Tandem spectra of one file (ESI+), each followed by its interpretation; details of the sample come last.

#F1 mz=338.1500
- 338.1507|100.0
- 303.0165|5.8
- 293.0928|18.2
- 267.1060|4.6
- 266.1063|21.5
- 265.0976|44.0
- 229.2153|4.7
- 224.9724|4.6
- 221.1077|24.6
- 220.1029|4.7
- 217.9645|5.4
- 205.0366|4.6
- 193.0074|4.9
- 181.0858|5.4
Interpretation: Likely Zolpidem carboxylic acid, Cc1ccc2nc(-c3ccc(C(=O)O)cc3)c(CC(=O)N(C)C)n2c1 or a close isomer (C19H19N3O3, [M+H]+). Class: Azoles. Estimated probability 0.74. It comes off at 2.8 min.
Possible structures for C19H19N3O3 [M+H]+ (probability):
Zolpidem carboxylic acid, Cc1ccc2nc(-c3ccc(C(=O)O)cc3)c(CC(=O)N(C)C)n2c1 0.33
Cc1ccc(-c2nc3ccc(C(=O)O)cn3c2CC(=O)N(C)C)cc1 0.18
Cc1ccc(-c2nc3cc(C(=O)O)ccn3c2CC(=O)N(C)C)cc1 (in silico) 0.04
none of these 0.45
Annotated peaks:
181.0858: C10H13O3+
221.1077: C15H13N2+
265.0976: C16H13N2O2+ loss of C3H7NO
266.1063: C16H14N2O2+•
293.0928: C17H13N2O3+ loss of C2H7N
338.1507: precursor

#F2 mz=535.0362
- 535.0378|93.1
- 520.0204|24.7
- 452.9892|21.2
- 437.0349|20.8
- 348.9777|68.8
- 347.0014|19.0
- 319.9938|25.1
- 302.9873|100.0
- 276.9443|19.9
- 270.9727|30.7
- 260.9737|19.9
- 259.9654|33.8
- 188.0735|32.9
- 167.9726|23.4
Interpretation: Ranked ion formulas (unconfirmed): C14H21N2O16P2+ (78% of fragment height). It comes off at 4.6 min.

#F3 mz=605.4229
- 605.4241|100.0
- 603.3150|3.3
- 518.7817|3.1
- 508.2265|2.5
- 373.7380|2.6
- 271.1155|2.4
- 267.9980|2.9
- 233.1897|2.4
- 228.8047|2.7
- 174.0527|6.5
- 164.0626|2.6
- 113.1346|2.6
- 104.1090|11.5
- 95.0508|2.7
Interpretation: Ion formula probably C30H62NaO10+. Another ion of the same compound would help confirm this. It comes off at 8.9 min.

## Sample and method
Organism or sample type: Homo sapiens
MS platform: maXis 4G
Preparation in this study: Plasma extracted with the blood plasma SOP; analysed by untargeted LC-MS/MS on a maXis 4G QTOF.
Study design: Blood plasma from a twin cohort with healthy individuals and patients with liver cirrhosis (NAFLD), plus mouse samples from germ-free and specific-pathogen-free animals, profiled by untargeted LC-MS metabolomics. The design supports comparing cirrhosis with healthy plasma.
Material: blood plasma
Clinical group: healthy
Project: Nobel twin study blood plasma
MassIVE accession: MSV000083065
